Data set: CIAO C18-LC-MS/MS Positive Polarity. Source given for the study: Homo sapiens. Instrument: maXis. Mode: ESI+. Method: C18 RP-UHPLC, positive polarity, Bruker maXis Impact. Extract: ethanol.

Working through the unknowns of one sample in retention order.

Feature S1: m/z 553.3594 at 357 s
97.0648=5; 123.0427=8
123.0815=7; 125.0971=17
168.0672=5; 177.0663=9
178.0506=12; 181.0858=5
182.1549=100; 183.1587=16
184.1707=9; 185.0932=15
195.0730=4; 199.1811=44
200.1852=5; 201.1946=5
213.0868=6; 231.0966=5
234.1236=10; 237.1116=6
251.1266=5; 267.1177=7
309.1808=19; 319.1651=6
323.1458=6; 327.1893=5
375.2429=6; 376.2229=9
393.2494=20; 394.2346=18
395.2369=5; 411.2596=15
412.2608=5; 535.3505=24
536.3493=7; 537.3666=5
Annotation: Neutral losses: H2O to 535.3505. Low-mass fragments fit 168.0672 C8H10NO3+. Candidate ion formulas, none certain: C28H49N4O7+, score 0.20; C26H50N4NaO7+, score 0.10. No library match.

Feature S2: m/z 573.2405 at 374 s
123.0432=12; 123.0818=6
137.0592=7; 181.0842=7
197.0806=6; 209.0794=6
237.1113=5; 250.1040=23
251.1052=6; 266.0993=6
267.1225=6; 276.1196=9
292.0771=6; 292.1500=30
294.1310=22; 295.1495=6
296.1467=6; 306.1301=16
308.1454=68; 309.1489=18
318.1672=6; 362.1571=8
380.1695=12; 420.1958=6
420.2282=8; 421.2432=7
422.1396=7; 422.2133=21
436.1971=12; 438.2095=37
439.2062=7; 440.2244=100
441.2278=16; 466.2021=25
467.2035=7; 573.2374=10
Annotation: Ion C33H34FN2O6+, likely [M+H]+ of C33H33FN2O6; structure open. Estimated probability 0.73.
Annotated peaks: 181.0842: C5H13N2O5+; 250.1040: C17H13FN+; 267.1225: C14H19O5+; 276.1196: C19H15FN+; 292.1500: C20H19FN+; 318.1672: C22H21FN+; 380.1695: C23H23FNO3+; 573.2374: precursor

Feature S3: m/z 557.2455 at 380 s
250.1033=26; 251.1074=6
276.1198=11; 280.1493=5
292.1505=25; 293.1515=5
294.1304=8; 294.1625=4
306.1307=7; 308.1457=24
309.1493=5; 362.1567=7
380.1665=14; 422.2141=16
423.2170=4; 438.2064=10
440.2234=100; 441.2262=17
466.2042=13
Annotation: Tentatively CC(C)c1c(C(=O)Nc2ccccc2)c(-c2ccc(F)cc2)c(-c2ccccc2)n1CCC(O)CC(=O)CC(=O)O or a related isomer (C33H33FN2O5, [M+H]+). Likely class: Pyrroles. Estimated probability 0.52.
Annotated peaks: 250.1033: C17H13FN+; 276.1198: C19H15FN+; 292.1505: C20H19FN+; 438.2064: C29H28NO3+

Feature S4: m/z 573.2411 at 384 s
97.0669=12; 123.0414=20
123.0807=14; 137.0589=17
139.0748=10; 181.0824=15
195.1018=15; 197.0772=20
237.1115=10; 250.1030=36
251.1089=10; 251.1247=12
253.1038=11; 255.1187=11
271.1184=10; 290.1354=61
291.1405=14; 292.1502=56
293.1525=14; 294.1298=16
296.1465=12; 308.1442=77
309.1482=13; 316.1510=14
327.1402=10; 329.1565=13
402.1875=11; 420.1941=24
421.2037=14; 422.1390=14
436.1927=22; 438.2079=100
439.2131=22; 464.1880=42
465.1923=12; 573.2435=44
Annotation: Ion formula probably C33H34FN2O6+. Estimated probability 0.56.
Annotated peaks: 181.0824: C5H13N2O5+; 250.1030: C17H13FN+; 271.1184: C13H19O6+; 290.1354: C20H17FN+; 292.1502: C20H19FN+; 316.1510: C22H19FN+; 573.2435: precursor

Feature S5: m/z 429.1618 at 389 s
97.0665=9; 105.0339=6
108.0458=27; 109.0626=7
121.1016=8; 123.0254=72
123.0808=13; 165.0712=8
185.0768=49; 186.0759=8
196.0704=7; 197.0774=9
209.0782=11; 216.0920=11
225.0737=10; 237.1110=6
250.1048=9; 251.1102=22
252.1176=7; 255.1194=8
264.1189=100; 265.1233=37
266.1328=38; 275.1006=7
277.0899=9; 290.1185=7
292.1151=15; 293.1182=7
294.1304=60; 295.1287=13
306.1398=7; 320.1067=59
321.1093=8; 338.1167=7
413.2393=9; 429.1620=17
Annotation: Low-mass fragments fit 121.1016 C9H13+, 108.0458 C6H6NO+. No confident formula. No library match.

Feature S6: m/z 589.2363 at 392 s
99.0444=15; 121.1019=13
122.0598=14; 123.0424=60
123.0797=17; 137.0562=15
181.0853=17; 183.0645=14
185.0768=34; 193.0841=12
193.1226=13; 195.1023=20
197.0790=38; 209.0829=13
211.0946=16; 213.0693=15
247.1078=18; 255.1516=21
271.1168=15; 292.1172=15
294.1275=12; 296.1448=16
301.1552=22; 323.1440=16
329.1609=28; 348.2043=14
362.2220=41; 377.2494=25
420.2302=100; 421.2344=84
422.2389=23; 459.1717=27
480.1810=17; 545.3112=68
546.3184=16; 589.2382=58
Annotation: Low-mass fragments fit 121.1019 C9H13+. No confident formula. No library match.

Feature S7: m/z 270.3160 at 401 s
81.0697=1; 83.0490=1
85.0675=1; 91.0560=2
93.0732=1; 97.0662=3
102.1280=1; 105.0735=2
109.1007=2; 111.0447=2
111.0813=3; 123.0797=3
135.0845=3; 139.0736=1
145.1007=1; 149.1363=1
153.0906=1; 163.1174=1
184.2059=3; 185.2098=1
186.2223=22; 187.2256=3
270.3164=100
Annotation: Composition C18H40N+; not identified further. A better scan would help confirm this. Estimated probability 0.96.
Annotated peaks: 102.1280: C6H16N+; 184.2059: C12H26N+; 186.2223: C12H28N+; 270.3164: precursor

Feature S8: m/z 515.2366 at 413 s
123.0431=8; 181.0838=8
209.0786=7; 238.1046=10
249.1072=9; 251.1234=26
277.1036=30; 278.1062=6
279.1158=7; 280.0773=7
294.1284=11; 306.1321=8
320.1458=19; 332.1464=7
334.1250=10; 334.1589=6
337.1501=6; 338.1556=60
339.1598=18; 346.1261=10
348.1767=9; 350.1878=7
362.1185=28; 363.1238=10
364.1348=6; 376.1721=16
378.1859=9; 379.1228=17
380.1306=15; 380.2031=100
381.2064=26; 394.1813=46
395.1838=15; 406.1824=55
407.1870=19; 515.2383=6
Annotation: Ion formula probably C31H32FN2O4+. Estimated probability 0.59.
Annotated peaks: 238.1046: C16H13FN+; 249.1072: C18H14F+; 251.1234: C18H16F+; 306.1321: C20H17FNO+; 346.1261: C22H17FNO2+; 362.1185: C22H17FNO3+; 515.2383: precursor
